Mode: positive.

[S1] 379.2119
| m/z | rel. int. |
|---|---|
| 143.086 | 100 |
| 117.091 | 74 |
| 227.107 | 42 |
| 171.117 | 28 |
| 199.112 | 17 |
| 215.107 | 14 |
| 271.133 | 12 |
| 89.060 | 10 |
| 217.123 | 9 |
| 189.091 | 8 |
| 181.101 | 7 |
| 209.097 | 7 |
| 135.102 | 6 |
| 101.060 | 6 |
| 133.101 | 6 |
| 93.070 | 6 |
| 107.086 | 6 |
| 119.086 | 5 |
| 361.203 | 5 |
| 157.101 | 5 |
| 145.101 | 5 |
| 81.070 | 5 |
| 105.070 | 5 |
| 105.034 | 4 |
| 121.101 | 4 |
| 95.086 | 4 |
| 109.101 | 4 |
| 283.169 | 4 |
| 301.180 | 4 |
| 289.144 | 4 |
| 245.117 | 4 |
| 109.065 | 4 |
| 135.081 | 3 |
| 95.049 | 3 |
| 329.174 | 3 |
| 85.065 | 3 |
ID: C21H31O6+; most likely C21H30O6 as [M+H]+. No structure assigned. RT = 9.5 min.
Annotated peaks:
- 81.070 C6H9+
- 93.070 C7H9+
- 95.086 C7H11+
- 101.060 C5H9O2+
- 105.034 C7H5O+
- 105.070 C8H9+
- 107.086 C8H11+
- 109.101 C8H13+
- 117.091 C6H13O2+
- 119.086 C9H11+
- 121.101 C9H13+
- 133.101 C10H13+
- 135.102 C6H15O3+
- 143.086 C11H11+
- 145.101 C11H13+
- 157.101 C12H13+
- 171.117 C13H15+
- 181.101 C14H13+
- 189.091 C12H13O2+
- 199.112 C14H15O+
- 215.107 C14H15O2+
- 217.123 C14H17O2+
- 283.169 C19H23O2+ loss of C2H8O4

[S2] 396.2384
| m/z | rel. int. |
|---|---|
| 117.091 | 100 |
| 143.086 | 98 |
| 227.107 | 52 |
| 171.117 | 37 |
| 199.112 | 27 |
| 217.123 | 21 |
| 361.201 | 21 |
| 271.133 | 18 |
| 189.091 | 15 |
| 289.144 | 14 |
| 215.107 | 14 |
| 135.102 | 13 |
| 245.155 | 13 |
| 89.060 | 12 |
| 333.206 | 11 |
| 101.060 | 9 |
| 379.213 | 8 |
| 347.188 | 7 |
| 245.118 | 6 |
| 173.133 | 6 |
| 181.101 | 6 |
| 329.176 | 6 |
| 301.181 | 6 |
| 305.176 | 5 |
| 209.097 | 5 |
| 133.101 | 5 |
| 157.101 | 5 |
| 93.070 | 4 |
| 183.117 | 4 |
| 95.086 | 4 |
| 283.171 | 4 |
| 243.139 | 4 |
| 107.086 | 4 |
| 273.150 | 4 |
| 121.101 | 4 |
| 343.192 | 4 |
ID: C21H34NO6+; most likely C21H30O6 as [M+NH4]+. No structure assigned. RT = 9.6 min.
Annotated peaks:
- 93.070 C7H9+
- 95.086 C7H11+
- 101.060 C5H9O2+
- 117.091 C6H13O2+
- 133.101 C10H13+
- 135.102 C6H15O3+
- 143.086 C11H11+
- 157.101 C12H13+
- 171.117 C13H15+
- 173.133 C13H17+
- 181.101 C14H13+
- 183.117 C14H15+
- 189.091 C12H13O2+
- 199.112 C14H15O+
- 209.097 C15H13O+
- 215.107 C14H15O2+
- 217.123 C14H17O2+
- 245.155 C16H21O2+
- 333.206 C20H29O4+ loss of CH5NO2
- 361.201 C21H29O5+ loss of H2O + NH3

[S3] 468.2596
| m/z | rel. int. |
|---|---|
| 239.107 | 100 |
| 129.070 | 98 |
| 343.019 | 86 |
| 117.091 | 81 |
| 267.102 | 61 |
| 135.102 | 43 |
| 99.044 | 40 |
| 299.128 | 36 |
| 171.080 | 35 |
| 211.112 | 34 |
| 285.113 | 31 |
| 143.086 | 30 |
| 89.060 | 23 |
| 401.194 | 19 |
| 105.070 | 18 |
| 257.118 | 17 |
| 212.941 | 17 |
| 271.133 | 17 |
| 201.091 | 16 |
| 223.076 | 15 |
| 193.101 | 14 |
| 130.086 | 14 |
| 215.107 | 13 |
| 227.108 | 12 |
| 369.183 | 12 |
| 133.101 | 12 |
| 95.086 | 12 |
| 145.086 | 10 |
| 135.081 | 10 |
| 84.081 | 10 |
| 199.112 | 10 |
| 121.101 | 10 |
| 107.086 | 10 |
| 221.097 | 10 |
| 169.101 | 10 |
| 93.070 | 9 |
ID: C24H38NO8+; most likely C24H34O8 as [M+NH4]+. No structure assigned. RT = 9.6 min.
Annotated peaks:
- 89.060 C4H9O2+
- 93.070 C7H9+
- 95.086 C7H11+
- 99.044 C5H7O2+
- 105.070 C8H9+
- 107.086 C8H11+
- 117.091 C6H13O2+
- 121.101 C9H13+
- 129.070 C10H9+
- 133.101 C10H13+
- 135.081 C9H11O+
- 135.102 C6H15O3+
- 143.086 C11H11+
- 145.086 C7H13O3+
- 169.101 C13H13+
- 171.080 C12H11O+
- 193.101 C15H13+
- 199.112 C14H15O+
- 201.091 C13H13O2+
- 211.112 C15H15O+
- 215.107 C14H15O2+
- 221.097 C16H13O+
- 223.076 C15H11O2+
- 227.108 C15H15O2+
- 239.107 C16H15O2+
- 257.118 C16H17O3+

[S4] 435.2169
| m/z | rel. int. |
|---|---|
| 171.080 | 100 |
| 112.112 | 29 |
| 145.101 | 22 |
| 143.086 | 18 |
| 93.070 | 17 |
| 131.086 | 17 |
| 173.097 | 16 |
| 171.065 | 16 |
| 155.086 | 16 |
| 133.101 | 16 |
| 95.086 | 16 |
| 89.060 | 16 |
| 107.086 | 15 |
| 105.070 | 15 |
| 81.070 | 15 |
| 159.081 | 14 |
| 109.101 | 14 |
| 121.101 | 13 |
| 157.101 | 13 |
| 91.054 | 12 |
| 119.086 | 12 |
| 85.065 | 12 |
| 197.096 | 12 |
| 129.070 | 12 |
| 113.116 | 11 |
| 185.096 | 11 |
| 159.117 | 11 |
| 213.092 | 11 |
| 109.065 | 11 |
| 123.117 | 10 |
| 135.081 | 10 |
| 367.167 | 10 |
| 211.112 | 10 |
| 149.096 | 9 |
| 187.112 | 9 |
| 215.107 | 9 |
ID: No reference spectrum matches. No formula scored well. Low-mass fragments fit 171.080 C12H11O+, 171.065 C8H11O4+, 159.117 C12H15+, 157.101 C12H13+, 155.086 C12H11+, 149.096 C10H13O+, 145.101 C11H13+, 143.086 C11H11+, 135.081 C9H11O+, 133.101 C10H13+, 131.086 C10H11+, 129.070 C10H9+, 123.117 C9H15+, 121.101 C9H13+, 119.086 C9H11+, 112.112 C7H14N+, 109.101 C8H13+, 109.065 C7H9O+, 107.086 C8H11+, 105.070 C8H9+, 95.086 C7H11+, 93.070 C7H9+, 91.054 C7H7+, 89.060 C4H9O2+, 85.065 C5H9O+, 81.070 C6H9+. Possible markers: 89.060 (polyethylene glycol unit). RT = 9.6 min

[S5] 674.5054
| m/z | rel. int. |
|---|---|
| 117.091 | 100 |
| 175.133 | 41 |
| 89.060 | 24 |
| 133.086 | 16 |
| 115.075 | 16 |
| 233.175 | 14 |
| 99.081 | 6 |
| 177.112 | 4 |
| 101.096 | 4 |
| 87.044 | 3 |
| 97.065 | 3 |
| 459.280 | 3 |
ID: Tentatively PPG (11), CC(O)COC(C)COC(C)COC(C)COC(C)COC(C)COC(C)COC(C)COC(C)COC(C)COC(C)CO (C33H68O12, [M+NH4]+). Likely class: Organooxygen compounds. RT = 9.7 min.
Annotated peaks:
- 89.060 C4H9O2+
- 99.081 C6H11O+
- 101.096 C6H13O+
- 115.075 C6H11O2+
- 117.091 C6H13O2+
- 133.086 C6H13O3+
- 175.133 C9H19O3+
- 177.112 C8H17O4+
- 233.175 C12H25O4+
Structure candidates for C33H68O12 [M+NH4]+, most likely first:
- 69% PPG (11), CC(O)COC(C)COC(C)COC(C)COC(C)COC(C)COC(C)COC(C)COC(C)COC(C)COC(C)CO
- 31% not listed

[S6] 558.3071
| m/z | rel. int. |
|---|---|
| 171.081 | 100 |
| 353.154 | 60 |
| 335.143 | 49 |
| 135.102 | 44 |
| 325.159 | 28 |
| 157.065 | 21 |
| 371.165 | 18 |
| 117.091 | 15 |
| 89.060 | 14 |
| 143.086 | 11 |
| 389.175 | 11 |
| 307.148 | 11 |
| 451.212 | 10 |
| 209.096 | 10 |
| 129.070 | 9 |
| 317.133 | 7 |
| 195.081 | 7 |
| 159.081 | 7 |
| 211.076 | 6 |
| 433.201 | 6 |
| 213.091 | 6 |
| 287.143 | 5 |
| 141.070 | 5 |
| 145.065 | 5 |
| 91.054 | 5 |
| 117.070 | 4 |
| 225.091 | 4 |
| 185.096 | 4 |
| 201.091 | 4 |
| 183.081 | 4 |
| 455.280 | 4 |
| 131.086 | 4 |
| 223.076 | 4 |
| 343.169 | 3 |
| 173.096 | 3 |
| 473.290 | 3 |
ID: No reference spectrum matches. No formula scored well. Low-mass fragments fit 143.086 C11H11+, 135.102 C6H15O3+, 129.070 C10H9+, 117.091 C6H13O2+, 89.060 C4H9O2+. RT = 9.7 min

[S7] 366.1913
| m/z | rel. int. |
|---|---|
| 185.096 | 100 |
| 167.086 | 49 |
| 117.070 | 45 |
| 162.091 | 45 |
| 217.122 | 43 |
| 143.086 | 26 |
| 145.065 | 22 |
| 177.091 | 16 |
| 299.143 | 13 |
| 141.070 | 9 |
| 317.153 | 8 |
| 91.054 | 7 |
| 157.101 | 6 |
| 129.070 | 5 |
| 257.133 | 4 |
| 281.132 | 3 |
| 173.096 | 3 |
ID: Best ion formula, uncertain: C19H28NO6+. RT = 9.7 min.
Annotated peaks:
- 91.054 C7H7+
- 117.070 C9H9+
- 129.070 C10H9+
- 141.070 C11H9+
- 143.086 C11H11+
- 145.065 C10H9O+
- 157.101 C12H13+
- 162.091 C10H12NO+
- 167.086 C13H11+
- 177.091 C11H13O2+
- 185.096 C13H13O+
- 217.122 C14H17O2+

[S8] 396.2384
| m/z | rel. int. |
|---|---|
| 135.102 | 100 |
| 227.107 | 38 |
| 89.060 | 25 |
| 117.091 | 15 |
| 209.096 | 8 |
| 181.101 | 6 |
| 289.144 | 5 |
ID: C21H34NO6+; most likely C21H30O6 as [M+NH4]+. No structure assigned. RT = 9.7 min.
Annotated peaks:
- 117.091 C6H13O2+
- 135.102 C6H15O3+
- 181.101 C14H13+
- 209.096 C15H13O+

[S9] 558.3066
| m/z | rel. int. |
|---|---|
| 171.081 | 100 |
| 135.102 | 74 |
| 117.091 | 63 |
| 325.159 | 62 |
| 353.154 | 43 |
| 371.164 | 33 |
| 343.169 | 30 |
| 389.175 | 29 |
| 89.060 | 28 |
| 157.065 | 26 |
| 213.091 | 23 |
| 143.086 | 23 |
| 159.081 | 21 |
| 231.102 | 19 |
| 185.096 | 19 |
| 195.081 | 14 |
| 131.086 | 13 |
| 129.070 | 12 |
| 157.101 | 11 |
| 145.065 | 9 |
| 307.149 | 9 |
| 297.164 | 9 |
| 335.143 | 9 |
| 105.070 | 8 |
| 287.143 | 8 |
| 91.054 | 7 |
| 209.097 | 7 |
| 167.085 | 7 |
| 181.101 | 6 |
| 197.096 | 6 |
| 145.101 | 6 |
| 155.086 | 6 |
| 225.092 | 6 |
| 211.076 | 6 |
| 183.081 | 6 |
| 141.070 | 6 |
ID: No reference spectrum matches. No formula scored well. Low-mass fragments fit 157.101 C12H13+, 155.086 C12H11+, 145.101 C11H13+, 143.086 C11H11+, 141.070 C11H9+, 135.102 C6H15O3+, 131.086 C10H11+, 129.070 C10H9+, 117.091 C6H13O2+, 105.070 C8H9+, 91.054 C7H7+, 89.060 C4H9O2+. Possible markers: 89.060 (polyethylene glycol unit). RT = 9.8 min

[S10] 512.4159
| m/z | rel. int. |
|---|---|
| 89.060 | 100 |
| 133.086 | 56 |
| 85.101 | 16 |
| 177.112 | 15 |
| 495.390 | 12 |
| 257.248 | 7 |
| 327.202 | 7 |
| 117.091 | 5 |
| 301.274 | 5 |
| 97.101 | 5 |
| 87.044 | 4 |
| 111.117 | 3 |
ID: Likely Dodecylheptaglycol, CCCCCCCCCCCCOCCOCCOCCOCCOCCOCCOCCO or a close isomer (C26H54O8, [M+NH4]+). Likely class: Organooxygen compounds. RT = 9.8 min.
Annotated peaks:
- 85.101 C6H13+
- 87.044 C4H7O2+
- 89.060 C4H9O2+
- 97.101 C7H13+
- 117.091 C6H13O2+
- 133.086 C6H13O3+
- 177.112 C8H17O4+
- 257.248 C16H33O2+
- 327.202 C14H31O8+
- 495.390 C26H55O8+ loss of NH3
Structure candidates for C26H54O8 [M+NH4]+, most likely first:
- 70% Dodecylheptaglycol, CCCCCCCCCCCCOCCOCCOCCOCCOCCOCCOCCO
- 30% not listed

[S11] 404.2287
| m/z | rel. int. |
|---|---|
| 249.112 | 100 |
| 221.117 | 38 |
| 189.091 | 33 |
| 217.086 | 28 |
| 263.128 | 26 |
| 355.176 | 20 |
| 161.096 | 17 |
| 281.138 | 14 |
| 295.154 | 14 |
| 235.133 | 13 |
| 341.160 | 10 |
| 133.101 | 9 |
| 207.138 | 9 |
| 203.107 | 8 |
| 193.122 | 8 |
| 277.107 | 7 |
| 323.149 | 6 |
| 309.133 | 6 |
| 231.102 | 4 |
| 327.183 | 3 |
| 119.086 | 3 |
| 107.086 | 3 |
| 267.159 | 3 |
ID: C19H34NO8+; most likely C19H30O8 as [M+NH4]+. No structure assigned. RT = 9.9 min.
Annotated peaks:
- 133.101 C10H13+
- 161.096 C11H13O+
- 189.091 C12H13O2+
- 193.122 C12H17O2+
- 203.107 C13H15O2+
- 207.138 C13H19O2+
- 217.086 C13H13O3+
- 221.117 C13H17O3+
- 295.154 C16H23O5+
- 309.133 C16H21O6+ loss of C3H13NO2
- 323.149 C17H23O6+ loss of C2H11NO2
- 341.160 C17H25O7+ loss of C2H9NO
- 355.176 C18H27O7+ loss of CH7NO

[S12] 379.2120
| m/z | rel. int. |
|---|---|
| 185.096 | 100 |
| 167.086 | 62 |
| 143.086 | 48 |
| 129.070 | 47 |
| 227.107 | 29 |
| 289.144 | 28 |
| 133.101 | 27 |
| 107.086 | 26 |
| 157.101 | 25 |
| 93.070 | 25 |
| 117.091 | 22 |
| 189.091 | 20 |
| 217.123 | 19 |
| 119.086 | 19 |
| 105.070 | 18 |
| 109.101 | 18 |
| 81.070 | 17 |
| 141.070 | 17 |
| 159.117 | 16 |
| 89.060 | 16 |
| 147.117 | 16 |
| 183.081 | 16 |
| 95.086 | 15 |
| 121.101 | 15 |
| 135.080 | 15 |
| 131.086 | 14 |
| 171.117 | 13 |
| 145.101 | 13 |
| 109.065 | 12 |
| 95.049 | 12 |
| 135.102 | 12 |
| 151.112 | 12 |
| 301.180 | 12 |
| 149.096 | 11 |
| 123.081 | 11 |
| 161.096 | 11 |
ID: C21H31O6+; most likely C21H30O6 as [M+H]+. No structure assigned. RT = 9.9 min.
Annotated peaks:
- 81.070 C6H9+
- 93.070 C7H9+
- 95.049 C6H7O+
- 95.086 C7H11+
- 105.070 C8H9+
- 107.086 C8H11+
- 109.065 C7H9O+
- 109.101 C8H13+
- 117.091 C6H13O2+
- 119.086 C9H11+
- 121.101 C9H13+
- 123.081 C8H11O+
- 129.070 C10H9+
- 131.086 C10H11+
- 133.101 C10H13+
- 135.080 C9H11O+
- 135.102 C6H15O3+
- 141.070 C11H9+
- 143.086 C11H11+
- 145.101 C11H13+
- 147.117 C11H15+
- 149.096 C10H13O+
- 151.112 C10H15O+
- 157.101 C12H13+
- 159.117 C12H15+
- 161.096 C11H13O+
- 167.086 C13H11+
- 171.117 C13H15+
- 183.081 C13H11O+
- 185.096 C13H13O+
- 189.091 C12H13O2+
- 217.123 C14H17O2+
- 289.144 C17H21O4+ loss of C4H10O2
- 301.180 C19H25O3+ loss of C2H6O3

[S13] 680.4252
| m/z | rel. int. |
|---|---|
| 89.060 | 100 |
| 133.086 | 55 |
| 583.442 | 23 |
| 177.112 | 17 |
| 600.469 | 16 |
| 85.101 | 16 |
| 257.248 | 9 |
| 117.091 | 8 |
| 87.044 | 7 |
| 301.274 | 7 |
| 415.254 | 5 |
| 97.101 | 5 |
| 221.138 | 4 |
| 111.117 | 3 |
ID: Tentatively CCCCCCCCCCCCOCCOCCOCCOCCOCCOCCOCCOCCOCCOS(=O)(=O)O or a related isomer (C30H62O13S, [M+NH4]+). Likely class: Organic sulfuric acids and derivatives. RT = 10.0 min.
Annotated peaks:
- 85.101 C6H13+
- 87.044 C4H7O2+
- 89.060 C4H9O2+
- 97.101 C7H13+
- 117.091 C6H13O2+
- 133.086 C6H13O3+
- 177.112 C8H17O4+
- 257.248 C16H33O2+
- 301.274 C18H37O3+
- 415.254 C18H39O10+
- 583.442 C30H63O10+ loss of H3NO3S
Structure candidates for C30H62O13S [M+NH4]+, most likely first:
- 55% CCCCCCCCCCCCOCCOCCOCCOCCOCCOCCOCCOCCOCCOS(=O)(=O)O
- 45% not listed

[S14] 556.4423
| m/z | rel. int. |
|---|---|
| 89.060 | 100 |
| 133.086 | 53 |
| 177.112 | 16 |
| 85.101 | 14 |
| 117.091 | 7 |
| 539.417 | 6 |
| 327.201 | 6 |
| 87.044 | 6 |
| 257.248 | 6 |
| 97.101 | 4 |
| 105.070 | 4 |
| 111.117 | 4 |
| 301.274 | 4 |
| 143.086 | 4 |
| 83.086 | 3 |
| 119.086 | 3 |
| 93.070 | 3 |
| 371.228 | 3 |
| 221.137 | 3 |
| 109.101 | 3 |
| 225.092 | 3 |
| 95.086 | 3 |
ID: Tentatively Octaethylene glycol monododecyl ether, CCCCCCCCCCCCOCCOCCOCCOCCOCCOCCOCCOCCO or a related isomer (C28H58O9, [M+NH4]+). Likely class: Organooxygen compounds. RT = 10.0 min.
Annotated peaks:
- 85.101 C6H13+
- 87.044 C4H7O2+
- 89.060 C4H9O2+
- 97.101 C7H13+
- 117.091 C6H13O2+
- 133.086 C6H13O3+
- 177.112 C8H17O4+
- 257.248 C16H33O2+
- 327.201 C14H31O8+
- 539.417 C28H59O9+ loss of NH3
Structure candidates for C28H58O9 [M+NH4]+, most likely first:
- 56% Octaethylene glycol monododecyl ether, CCCCCCCCCCCCOCCOCCOCCOCCOCCOCCOCCOCCO
- 44% not listed

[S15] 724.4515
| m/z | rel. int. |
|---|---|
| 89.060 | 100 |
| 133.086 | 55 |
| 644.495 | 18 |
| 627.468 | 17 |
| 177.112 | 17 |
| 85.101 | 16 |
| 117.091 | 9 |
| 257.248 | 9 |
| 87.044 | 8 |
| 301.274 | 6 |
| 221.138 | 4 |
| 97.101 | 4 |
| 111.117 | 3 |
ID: Tentatively CCCCCCCCCCCCOCCOCCOCCOCCOCCOCCOCCOCCOCCOCCOS(=O)(=O)O or a related isomer (C32H66O14S, [M+NH4]+). RT = 10.0 min.
Annotated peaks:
- 85.101 C6H13+
- 87.044 C4H7O2+
- 89.060 C4H9O2+
- 117.091 C6H13O2+
- 133.086 C6H13O3+
- 177.112 C8H17O4+
- 257.248 C16H33O2+
- 301.274 C18H37O3+
- 627.468 C32H67O11+ loss of H3NO3S
Structure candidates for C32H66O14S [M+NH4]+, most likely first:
- 66% CCCCCCCCCCCCOCCOCCOCCOCCOCCOCCOCCOCCOCCOCCOS(=O)(=O)O
- 34% not listed

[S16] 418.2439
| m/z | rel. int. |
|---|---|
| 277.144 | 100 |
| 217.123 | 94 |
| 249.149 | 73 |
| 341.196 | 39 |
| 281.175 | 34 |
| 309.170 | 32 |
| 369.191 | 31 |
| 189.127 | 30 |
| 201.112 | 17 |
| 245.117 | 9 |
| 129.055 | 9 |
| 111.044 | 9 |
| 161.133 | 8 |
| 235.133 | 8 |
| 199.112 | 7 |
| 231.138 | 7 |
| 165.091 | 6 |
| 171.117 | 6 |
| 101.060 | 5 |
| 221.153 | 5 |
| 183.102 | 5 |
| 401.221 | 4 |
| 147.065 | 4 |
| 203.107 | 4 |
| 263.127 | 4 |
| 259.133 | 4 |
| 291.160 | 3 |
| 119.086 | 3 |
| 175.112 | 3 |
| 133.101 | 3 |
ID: C20H36NO8+; most likely C20H32O8 as [M+NH4]+. No structure assigned. RT = 10.0 min.
Annotated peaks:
- 101.060 C5H9O2+
- 111.044 C6H7O2+
- 129.055 C6H9O3+
- 147.065 C6H11O4+
- 161.133 C12H17+
- 165.091 C10H13O2+
- 171.117 C13H15+
- 183.102 C10H15O3+
- 189.127 C13H17O+
- 199.112 C14H15O+
- 201.112 C10H17O4+
- 203.107 C13H15O2+
- 217.123 C14H17O2+
- 221.153 C14H21O2+
- 281.175 C16H25O4+
- 309.170 C17H25O5+
- 341.196 C18H29O6+ loss of C2H7NO2
- 369.191 C19H29O7+ loss of CH7NO

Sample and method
Source given for the study: environmental samples
MS platform: Q Exactive
Study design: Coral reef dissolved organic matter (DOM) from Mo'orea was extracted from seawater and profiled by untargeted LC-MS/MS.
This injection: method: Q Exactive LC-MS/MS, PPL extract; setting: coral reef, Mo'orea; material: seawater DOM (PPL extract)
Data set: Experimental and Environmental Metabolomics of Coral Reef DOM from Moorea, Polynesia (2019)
